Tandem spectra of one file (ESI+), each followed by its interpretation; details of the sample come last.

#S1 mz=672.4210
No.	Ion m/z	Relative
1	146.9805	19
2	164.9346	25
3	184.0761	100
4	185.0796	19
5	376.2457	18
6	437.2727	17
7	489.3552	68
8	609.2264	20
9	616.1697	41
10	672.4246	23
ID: Ion formula probably C33H64NNaO9P+. It comes off at 7.9 min.

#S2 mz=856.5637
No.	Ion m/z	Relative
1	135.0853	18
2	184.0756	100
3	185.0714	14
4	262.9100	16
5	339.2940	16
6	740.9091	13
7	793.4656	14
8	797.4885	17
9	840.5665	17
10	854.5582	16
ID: Ion formula probably C46H83NO11P+. A better scan would help confirm this. Confidence 0.74. It comes off at 8.3 min.
Peak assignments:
  339.2940 C24H37N+•
  184.0756 C12H10NO+

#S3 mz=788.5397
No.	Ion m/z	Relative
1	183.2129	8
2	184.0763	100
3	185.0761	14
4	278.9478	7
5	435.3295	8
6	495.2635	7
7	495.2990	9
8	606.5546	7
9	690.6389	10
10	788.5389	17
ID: Likely the lipid PC 34:3;O2 (C42H78NO10P, [M+H]+). Confidence 0.75. It comes off at 8.6 min.
Peak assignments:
  788.5389 C42H79NO10P+ (precursor)
  435.3295 C23H47O7+
  184.0763 C12H10NO+

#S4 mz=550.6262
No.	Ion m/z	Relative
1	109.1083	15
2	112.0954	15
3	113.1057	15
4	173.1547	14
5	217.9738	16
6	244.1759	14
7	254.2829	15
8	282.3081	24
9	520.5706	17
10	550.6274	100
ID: Ion formula probably C38H80N+. A better scan would help confirm this. Much of the strong signal is not assigned to this ion. It comes off at 11.1 min.

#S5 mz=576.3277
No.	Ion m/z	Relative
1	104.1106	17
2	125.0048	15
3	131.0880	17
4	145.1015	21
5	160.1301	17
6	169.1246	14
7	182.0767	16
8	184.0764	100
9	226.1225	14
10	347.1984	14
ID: Ion formula probably C28H51NO9P+. It comes off at 5.3 min.

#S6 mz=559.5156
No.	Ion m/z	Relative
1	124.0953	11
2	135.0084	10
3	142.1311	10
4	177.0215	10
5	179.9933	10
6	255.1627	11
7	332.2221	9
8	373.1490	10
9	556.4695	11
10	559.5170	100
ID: Ion formula probably C34H68N2NaO2+. Another ion of the same compound would help confirm this. It comes off at 11.0 min.

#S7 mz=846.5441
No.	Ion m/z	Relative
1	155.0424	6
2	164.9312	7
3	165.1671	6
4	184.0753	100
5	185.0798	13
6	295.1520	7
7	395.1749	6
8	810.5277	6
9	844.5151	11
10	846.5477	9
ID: Ion formula probably C44H81NO12P+. Confidence 0.58. It comes off at 8.1 min.
Peak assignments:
  810.5277 C44H77NO10P+ (2 H2O lost)
  395.1749 C24H28O3P+
  184.0753 C12H10NO+

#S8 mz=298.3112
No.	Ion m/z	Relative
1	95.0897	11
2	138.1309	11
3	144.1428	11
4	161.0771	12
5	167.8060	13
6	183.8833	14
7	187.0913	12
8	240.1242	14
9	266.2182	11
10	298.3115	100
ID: Ion formula probably C19H40NO+. A better scan would help confirm this. Much of the strong signal is not assigned to this ion. It comes off at 9.4 min.

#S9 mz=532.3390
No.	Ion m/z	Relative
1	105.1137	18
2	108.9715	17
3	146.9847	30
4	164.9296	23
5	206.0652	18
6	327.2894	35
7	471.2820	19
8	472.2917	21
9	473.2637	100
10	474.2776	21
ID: Ion formula probably C25H52NNaO7P+. A better scan would help confirm this. It comes off at 7.1 min.

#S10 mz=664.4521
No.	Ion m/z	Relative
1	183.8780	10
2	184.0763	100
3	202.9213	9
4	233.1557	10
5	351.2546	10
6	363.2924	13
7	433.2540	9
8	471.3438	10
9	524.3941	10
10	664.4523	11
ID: Ion formula probably C34H67NO9P+. A better scan would help confirm this. Confidence 0.80. It comes off at 8.4 min.
Peak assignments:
  664.4523 C34H67NO9P+ (precursor)
  524.3941 C30H54NO6+
  471.3438 C23H52O7P+
  433.2540 C18H42O9P+
  363.2924 C26H37N+•
  351.2546 C21H35O4+
  184.0763 C12H10NO+

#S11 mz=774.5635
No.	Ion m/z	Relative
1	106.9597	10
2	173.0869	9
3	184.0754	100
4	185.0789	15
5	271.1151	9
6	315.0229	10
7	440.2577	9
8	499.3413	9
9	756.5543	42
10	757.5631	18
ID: Likely the lipid PC 34:2;O (C42H80NO9P, [M+H]+). Confidence 0.75. It comes off at 9.6 min.
Peak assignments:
  757.5631 C42H80NO8P+•
  756.5543 C42H79NO8P+ (H2O lost)
  499.3413 C24H52O8P+
  184.0754 C12H10NO+

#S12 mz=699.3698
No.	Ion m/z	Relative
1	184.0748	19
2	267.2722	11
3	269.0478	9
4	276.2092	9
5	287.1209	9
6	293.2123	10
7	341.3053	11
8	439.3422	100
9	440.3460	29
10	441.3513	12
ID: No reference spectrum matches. Tentative formulas, best first: C41H49F2N4O4+ (75% of fragment height); C38H50F3N4O5+ (75% of fragment height). It comes off at 7.7 min.

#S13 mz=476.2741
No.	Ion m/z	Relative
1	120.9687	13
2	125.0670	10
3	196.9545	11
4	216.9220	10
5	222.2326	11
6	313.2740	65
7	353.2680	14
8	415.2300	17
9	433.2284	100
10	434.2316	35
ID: Composition C21H44NNaO7P+; not identified further. It comes off at 6.8 min.

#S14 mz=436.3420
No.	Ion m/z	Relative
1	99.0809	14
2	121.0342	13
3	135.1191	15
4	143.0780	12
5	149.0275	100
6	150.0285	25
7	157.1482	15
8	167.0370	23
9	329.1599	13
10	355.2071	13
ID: Ion formula probably C26H46NO4+. Much of the strong signal is not assigned to this ion. It comes off at 9.9 min.

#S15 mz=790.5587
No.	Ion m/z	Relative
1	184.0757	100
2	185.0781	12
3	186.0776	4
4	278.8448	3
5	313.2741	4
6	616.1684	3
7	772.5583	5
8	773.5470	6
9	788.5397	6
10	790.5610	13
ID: Likely the lipid PC 34:2;O2 (C42H80NO10P, [M+H]+). Confidence 0.75. It comes off at 8.8 min.
Peak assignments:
  790.5610 C42H81NO10P+ (precursor)
  184.0757 C12H10NO+

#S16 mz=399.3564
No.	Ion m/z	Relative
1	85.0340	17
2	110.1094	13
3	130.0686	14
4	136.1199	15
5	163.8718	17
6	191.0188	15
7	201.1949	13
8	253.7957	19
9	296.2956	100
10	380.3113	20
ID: Ion formula probably C23H47N2O3+. A better scan would help confirm this. Much of the strong signal is not assigned to this ion. It comes off at 6.8 min.

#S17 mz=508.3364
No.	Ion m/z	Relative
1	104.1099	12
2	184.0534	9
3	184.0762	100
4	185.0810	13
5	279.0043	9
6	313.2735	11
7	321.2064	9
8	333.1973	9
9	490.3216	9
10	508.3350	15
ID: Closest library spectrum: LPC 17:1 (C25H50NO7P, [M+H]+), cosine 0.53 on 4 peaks; too weak to name it. No confident formula. It comes off at 6.7 min.

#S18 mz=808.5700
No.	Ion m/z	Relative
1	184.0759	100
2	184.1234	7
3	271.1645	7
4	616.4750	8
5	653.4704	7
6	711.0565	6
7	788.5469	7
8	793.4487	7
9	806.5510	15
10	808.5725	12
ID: C42H83NO11P+; most likely C42H82NO11P as [M+H]+. No structure assigned. Likely class: Glycerophospholipids. Confidence 0.82. It comes off at 8.1 min.
Candidates, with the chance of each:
  CCCCCCCCCCCCCCCC(=O)OCC(COP(=O)([O-])OCC[N+](C)(C)C)OC(=O)CCCCCCCC1OOC(CCCCCCCC)O1 as [M+H]+, p=44%
  CCCCCCCCCCCCCCCC(=O)OCC(COP(=O)(O)OCC[N+](C)(C)C)OC(=O)CCCCCCCC1OOOC1CCCCCCCC as [M]+, p=7%
  other, p=49%
Peak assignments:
  808.5725 C42H83NO11P+ (precursor)
  616.4750 C34H66NO8+
  184.0759 C12H10NO+

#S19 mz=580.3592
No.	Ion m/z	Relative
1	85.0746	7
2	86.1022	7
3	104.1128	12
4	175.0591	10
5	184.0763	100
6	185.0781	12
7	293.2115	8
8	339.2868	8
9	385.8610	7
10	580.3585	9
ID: Ion formula probably C28H55NO9P+. Likely class: Glycerophospholipids. Confidence 0.68. It comes off at 7.1 min.
Peak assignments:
  580.3585 C28H55NO9P+ (precursor)
  293.2115 C18H29O3+
  184.0763 C12H10NO+
  175.0591 C7H11O5+

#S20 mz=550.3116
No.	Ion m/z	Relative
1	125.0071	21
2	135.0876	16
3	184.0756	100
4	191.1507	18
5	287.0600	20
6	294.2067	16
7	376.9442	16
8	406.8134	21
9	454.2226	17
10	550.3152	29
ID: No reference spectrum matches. No confident formula. It comes off at 5.4 min.

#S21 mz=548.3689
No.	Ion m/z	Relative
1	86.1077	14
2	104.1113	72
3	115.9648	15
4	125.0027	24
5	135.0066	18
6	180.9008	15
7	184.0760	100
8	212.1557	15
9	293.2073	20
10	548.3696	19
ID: Tentatively the lipid LPC 20:2 (C28H54NO7P, [M+H]+). It comes off at 7.2 min.

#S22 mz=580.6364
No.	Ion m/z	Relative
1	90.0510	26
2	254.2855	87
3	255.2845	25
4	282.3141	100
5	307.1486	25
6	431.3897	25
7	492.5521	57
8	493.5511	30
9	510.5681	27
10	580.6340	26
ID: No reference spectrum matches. Tentative formulas, best first: C39H82NO+ (33% of fragment height). It comes off at 11.4 min.

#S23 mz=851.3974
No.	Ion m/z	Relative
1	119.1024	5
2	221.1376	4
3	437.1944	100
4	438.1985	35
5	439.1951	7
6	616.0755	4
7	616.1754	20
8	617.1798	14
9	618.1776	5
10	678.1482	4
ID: Ion formula probably C48H60NaO12+. A better scan would help confirm this. Confidence 0.77. It comes off at 6.2 min.

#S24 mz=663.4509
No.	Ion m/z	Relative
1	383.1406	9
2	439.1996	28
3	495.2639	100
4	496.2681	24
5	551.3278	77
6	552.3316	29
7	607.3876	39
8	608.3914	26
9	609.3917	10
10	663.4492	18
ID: [M+H]+ of C42H63O4P, probably Tris(2,4-di-tert-butylphenyl)phosphate, CC(C)(C)c1ccc(OP(=O)(Oc2ccc(C(C)(C)C)cc2C(C)(C)C)Oc2ccc(C(C)(C)C)cc2C(C)(C)C)c(C(C)(C)C)c1. Likely class: Organic phosphoric acids and derivatives. Confidence 0.80. It comes off at 10.6 min.
Candidates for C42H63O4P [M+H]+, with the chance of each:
  Tris(2,4-di-tert-butylphenyl)phosphate, CC(C)(C)c1ccc(OP(=O)(Oc2ccc(C(C)(C)C)cc2C(C)(C)C)Oc2ccc(C(C)(C)C)cc2C(C)(C)C)c(C(C)(C)C)c1, p=80%
  other, p=20%
Peak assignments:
  663.4492 C42H64O4P+ (precursor)
  607.3876 C38H56O4P+ (C4H8 lost)
  551.3278 C34H48O4P+
  495.2639 C30H40O4P+
  383.1406 C22H24O4P+

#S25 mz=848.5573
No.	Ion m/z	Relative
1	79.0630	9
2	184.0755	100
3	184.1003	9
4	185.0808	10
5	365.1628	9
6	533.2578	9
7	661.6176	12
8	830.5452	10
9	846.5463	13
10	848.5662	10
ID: Ion formula probably C44H81NO12P+. What was isolated is the M+2 isotope of that ion. Confidence 0.52. It comes off at 8.1 min.

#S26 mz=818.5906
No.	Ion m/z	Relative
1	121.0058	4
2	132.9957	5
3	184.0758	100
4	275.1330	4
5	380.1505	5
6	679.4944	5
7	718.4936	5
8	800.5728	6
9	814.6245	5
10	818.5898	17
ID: Tentatively the lipid PC 36:2;O2 (C44H84NO10P, [M+H]+). Confidence 0.65. It comes off at 10.2 min.
Peak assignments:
  818.5898 C44H85NO10P+ (precursor)
  679.4944 C36H72O9P+
  184.0758 C12H10NO+
  121.0058 C3H6O3P+

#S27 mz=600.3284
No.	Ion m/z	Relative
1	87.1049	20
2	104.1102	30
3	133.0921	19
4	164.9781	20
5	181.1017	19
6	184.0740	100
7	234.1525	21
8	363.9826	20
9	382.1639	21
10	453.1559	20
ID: Ion formula probably C30H51NO9P+. It comes off at 5.8 min.

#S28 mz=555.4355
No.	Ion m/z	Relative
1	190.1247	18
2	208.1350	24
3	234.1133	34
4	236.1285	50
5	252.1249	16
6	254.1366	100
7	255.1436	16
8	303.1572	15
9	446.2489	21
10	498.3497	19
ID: Ion formula probably C31H59N2O6+. Another ion of the same compound would help confirm this. It comes off at 9.8 min.

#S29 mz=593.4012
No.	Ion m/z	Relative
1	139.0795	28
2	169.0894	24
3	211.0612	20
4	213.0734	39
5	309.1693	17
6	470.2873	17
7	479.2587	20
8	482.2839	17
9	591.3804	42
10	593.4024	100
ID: Ion formula probably C32H58NaO8+. A better scan would help confirm this. It comes off at 10.3 min.

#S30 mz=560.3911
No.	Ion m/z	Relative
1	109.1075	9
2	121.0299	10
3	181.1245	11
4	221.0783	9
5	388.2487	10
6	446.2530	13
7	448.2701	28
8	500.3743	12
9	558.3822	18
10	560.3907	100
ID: Ion formula probably C31H55NNaO6+. A better scan would help confirm this. It comes off at 9.8 min.

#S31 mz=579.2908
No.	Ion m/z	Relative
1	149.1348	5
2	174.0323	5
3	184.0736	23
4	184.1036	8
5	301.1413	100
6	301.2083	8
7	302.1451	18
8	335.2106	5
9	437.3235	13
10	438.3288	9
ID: Ion formula probably C32H44NaO8+. A better scan would help confirm this. Confidence 0.74. It comes off at 7.4 min.
Peak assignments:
  301.1413 C16H22NaO4+
  184.0736 C9H12O4+•

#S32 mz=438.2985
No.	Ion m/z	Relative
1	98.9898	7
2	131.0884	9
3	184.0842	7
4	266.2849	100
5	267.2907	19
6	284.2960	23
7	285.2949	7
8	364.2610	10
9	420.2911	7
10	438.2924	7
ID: Tentatively the lipid LPE O-16:1 (C21H44NO6P, [M+H]+). Confidence 0.61. It comes off at 7.0 min.
Peak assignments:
  364.2610 C18H39NO4P+ (C3H6O2 lost)
  284.2960 C18H38NO+
  266.2849 C18H36N+

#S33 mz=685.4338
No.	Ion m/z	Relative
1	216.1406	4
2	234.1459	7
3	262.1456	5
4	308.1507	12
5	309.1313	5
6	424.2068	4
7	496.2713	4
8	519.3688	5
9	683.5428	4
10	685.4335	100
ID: Composition C42H63NaO4P+; not identified further. Another ion of the same compound would help confirm this. It comes off at 10.5 min.

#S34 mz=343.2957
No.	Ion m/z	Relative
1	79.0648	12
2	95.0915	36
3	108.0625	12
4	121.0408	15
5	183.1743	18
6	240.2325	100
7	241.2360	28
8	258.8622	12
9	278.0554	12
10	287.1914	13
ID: Ion formula probably C19H39N2O3+. Much of the strong signal is not assigned to this ion. It comes off at 5.5 min.

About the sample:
Source: Mus musculus
Mass spectrometer: maXis
Preparation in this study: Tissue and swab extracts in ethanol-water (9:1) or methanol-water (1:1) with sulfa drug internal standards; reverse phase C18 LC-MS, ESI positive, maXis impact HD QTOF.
Sample: method: extraction methanol-water (1:1); C18 positive ESI; genotype: germ free; extract: methanol-water (1:1); health: healthy; sex: female
Project: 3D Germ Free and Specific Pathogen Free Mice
